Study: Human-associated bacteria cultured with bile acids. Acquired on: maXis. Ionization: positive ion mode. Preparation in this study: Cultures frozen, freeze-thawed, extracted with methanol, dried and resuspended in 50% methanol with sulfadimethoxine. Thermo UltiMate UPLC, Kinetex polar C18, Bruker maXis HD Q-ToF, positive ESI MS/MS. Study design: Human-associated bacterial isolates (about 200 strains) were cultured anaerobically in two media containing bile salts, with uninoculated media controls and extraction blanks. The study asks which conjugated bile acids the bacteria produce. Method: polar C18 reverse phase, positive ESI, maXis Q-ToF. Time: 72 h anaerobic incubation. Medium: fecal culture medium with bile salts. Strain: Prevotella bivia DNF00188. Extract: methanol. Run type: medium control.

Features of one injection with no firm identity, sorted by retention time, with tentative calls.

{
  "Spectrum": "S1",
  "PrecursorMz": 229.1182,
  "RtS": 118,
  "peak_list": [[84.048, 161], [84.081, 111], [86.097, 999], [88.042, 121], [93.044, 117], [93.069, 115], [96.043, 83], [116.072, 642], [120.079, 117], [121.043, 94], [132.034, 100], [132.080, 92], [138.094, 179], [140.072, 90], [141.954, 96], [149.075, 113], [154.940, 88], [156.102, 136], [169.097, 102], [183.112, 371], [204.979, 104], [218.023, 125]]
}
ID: Composition C10H17N2O4+; not identified further.

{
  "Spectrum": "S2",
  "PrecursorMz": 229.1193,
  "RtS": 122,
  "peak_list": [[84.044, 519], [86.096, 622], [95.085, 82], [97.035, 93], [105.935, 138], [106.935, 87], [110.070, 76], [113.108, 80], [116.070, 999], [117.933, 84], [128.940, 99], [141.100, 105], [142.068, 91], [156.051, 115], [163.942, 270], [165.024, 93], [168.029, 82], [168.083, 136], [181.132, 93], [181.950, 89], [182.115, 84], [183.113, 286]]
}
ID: C10H17N2O4+; most likely C10H16N2O4 as [M+H]+. No structure assigned. Likely class: Carboxylic acids and derivatives. A better scan would help confirm this.

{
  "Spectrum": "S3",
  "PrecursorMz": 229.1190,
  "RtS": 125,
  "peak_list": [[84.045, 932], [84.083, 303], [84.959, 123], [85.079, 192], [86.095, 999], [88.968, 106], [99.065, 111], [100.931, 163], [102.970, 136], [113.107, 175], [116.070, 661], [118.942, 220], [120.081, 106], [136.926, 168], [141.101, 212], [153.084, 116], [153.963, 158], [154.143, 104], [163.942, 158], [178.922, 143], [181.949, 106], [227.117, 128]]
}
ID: Composition C10H17N2O4+; not identified further. A better scan would help confirm this.

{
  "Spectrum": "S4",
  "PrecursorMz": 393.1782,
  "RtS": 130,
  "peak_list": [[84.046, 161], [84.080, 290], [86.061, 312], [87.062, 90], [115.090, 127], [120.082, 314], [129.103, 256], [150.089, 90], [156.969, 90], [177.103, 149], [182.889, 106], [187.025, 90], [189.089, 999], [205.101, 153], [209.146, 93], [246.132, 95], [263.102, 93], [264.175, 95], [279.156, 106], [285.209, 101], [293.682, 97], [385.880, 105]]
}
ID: Best ion formula, uncertain: C18H25N4O6+. A better scan would help confirm this.

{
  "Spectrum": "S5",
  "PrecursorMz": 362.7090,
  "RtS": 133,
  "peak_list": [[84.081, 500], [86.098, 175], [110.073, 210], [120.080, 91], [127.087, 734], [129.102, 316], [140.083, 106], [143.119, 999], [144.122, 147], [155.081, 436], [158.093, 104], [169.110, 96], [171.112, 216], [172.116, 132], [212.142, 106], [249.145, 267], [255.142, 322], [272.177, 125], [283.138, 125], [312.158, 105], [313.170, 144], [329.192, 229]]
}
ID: By mass alone: 143.119 C7H15N2O+, 127.087 C6H11N2O+, 84.081 C5H10N+. Commonly read as 84.081 (lysine or pipecolate immonium), though other structures fit.

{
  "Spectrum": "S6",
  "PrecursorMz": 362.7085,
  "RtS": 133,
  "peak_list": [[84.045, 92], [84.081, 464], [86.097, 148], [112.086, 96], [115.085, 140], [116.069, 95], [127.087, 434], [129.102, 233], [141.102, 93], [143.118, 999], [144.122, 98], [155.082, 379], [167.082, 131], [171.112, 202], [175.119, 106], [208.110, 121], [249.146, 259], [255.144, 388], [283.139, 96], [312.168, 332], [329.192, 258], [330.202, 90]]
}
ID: By mass alone: 112.086 C5H10N3+, 84.081 C5H10N+, 84.045 C4H6NO+. Commonly read as 84.081 (lysine or pipecolate immonium), though other structures fit.

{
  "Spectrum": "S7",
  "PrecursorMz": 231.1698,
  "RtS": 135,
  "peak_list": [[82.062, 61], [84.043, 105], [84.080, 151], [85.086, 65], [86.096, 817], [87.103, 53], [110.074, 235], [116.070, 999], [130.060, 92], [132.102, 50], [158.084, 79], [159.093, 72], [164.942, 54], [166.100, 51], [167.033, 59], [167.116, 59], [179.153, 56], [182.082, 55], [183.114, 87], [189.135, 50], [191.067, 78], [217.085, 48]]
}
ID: [M+H]+ of C11H22N2O3; a weak lead is H-Ile-Val-OH, CCC(C)C(N)C(=O)NC(C(=O)O)C(C)C or something close to it. Likely class: Carboxylic acids and derivatives. A better scan would help confirm this.
Structure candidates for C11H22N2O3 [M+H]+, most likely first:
- 0.10 H-Ile-Val-OH, CCC(C)C(N)C(=O)NC(C(=O)O)C(C)C
- 0.08 Leucylvaline, CC(C)CC(N)C(=O)NC(C(=O)O)C(C)C
- 0.82 not listed

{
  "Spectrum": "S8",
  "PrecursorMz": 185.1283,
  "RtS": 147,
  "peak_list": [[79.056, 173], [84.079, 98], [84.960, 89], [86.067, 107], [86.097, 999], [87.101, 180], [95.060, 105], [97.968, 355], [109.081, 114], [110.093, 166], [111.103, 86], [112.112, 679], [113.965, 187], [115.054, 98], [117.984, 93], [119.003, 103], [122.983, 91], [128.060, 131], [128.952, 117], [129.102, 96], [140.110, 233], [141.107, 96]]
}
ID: Best ion formula, uncertain: C9H17N2O2+.

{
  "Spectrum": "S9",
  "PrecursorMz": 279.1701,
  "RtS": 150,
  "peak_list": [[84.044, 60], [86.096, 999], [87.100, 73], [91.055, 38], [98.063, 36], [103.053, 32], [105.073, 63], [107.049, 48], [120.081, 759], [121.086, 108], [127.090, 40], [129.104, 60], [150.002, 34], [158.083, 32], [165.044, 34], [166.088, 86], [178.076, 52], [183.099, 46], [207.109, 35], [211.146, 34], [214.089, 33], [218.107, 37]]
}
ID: C15H23N2O3+; most likely C15H22N2O3 as [M+H]+. No structure assigned. Likely class: Carboxylic acids and derivatives. A better scan would help confirm this.
Structure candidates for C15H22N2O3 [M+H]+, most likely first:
- 0.08 H-Leu-Phe-OH, CC(C)CC(N)C(=O)NC(Cc1ccccc1)C(=O)O
- 0.07 H-Ile-Phe, CCC(C)C(N)C(=O)NC(Cc1ccccc1)C(=O)O
- 0.85 not listed

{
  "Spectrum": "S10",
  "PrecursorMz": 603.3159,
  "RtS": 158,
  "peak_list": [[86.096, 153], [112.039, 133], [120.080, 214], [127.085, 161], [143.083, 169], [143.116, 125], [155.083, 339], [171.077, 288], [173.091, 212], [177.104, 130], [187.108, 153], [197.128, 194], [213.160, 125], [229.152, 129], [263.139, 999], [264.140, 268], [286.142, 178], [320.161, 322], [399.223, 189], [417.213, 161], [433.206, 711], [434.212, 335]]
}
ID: C29H43N6O8+; most likely C29H42N6O8 as [M+H]+. No structure assigned. Likely class: Carboxylic acids and derivatives. A better scan would help confirm this.

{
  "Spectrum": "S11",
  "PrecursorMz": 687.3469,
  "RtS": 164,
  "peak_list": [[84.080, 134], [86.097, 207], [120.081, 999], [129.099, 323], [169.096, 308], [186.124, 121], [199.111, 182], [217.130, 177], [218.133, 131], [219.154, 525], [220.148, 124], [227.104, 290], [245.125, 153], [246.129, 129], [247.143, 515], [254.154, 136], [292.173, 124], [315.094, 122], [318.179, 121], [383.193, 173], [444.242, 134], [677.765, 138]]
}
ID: By mass alone: 120.081 C8H10N+, 86.097 C5H12N+, 84.080 C5H10N+. Commonly read as 120.081 (phenylalanine immonium), 86.097 (leucine or isoleucine immonium), though other structures fit.

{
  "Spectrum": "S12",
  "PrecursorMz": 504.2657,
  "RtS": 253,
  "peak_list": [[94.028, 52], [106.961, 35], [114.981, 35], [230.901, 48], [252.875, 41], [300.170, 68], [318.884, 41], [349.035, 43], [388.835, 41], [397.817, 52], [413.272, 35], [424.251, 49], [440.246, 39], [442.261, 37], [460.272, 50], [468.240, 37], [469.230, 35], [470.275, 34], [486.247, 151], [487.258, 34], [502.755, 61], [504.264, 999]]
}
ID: Losses from the precursor: H2O + NH3 to 469.230.

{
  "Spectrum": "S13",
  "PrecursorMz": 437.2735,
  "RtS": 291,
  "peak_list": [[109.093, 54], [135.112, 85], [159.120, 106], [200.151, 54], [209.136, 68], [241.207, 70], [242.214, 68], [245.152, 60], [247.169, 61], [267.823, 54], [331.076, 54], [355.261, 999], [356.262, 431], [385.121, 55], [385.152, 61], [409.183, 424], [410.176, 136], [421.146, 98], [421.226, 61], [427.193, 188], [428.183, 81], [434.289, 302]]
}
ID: Best ion formula, uncertain: C25H41O4S+. A better scan would help confirm this. Some main peaks are unassigned, so the spectrum may be mixed.

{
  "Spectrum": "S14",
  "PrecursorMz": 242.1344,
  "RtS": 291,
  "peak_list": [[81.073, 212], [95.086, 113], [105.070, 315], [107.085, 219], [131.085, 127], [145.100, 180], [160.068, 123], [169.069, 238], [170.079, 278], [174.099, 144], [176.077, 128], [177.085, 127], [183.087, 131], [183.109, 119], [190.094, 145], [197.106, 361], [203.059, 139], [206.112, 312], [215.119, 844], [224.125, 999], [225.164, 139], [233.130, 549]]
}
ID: By mass alone: 105.070 C8H9+, 95.086 C7H11+.

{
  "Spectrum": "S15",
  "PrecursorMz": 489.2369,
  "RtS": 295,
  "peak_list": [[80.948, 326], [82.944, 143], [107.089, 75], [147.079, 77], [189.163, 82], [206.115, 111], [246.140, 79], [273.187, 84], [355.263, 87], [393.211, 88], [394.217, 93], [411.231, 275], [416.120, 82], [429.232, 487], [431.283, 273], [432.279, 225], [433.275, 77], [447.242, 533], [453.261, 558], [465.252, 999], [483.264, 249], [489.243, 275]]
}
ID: Losses from the precursor: HCl to 453.261.

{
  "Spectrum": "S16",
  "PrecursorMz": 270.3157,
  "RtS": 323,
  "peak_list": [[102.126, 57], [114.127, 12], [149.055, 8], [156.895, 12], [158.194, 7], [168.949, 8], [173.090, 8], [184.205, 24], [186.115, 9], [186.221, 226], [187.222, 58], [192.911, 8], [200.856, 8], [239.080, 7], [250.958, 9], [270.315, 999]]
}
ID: Composition C18H40N+; not identified further. Likely class: Organonitrogen compounds. A better scan would help confirm this.

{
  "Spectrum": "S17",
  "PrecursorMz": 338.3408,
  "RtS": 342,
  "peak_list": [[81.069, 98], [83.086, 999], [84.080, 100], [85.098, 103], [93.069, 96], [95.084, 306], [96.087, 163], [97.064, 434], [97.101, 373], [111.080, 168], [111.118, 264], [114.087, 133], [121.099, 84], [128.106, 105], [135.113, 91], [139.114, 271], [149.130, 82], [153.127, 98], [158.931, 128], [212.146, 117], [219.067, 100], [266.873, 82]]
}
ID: C22H44NO+; most likely C22H43NO as [M+H]+. No structure assigned.

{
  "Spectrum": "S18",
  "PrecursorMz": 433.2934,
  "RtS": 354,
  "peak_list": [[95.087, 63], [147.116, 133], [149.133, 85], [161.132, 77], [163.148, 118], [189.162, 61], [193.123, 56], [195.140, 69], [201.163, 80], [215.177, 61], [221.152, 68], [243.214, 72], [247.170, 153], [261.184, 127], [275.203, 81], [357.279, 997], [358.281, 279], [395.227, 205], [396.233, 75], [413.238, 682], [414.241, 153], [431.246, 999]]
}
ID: Composition C24H42NaO5+; not identified further. This ion alone may not settle the call.

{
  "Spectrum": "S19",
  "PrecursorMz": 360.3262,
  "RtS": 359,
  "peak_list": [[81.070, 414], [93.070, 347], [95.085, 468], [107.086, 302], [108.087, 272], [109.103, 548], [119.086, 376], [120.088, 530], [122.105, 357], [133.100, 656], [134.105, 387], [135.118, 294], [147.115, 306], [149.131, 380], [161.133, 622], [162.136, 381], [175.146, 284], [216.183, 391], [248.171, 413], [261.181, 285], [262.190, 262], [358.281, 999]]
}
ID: Best ion formula, uncertain: C24H42NO+. A better scan would help confirm this. Some main peaks are unassigned, so the spectrum may be mixed.

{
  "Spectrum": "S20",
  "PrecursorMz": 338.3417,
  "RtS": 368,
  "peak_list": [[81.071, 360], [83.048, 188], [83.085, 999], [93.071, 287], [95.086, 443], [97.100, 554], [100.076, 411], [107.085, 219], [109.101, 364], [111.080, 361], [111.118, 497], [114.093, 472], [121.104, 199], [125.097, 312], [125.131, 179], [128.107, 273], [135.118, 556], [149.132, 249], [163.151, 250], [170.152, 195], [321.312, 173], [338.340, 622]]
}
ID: Composition C22H44NO+; not identified further. A better scan would help confirm this.

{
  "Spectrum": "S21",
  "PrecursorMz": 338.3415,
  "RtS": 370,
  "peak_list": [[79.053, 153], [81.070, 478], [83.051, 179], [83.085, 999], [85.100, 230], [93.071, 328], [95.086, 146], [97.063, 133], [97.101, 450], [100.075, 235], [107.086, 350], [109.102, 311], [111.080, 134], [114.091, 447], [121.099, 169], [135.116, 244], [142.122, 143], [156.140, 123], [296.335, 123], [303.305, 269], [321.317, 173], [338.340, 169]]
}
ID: C22H44NO+; most likely C22H43NO as [M+H]+. No structure assigned. Likely class: Fatty Acyls.

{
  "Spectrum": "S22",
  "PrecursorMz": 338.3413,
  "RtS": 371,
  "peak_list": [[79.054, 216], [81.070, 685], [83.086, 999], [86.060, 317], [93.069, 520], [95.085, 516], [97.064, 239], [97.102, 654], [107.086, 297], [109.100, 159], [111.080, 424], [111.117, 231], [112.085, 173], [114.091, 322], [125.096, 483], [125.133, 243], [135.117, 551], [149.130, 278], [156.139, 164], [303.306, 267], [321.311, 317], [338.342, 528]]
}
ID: C22H44NO+; most likely C22H43NO as [M+H]+. No structure assigned. Likely class: Fatty Acyls.
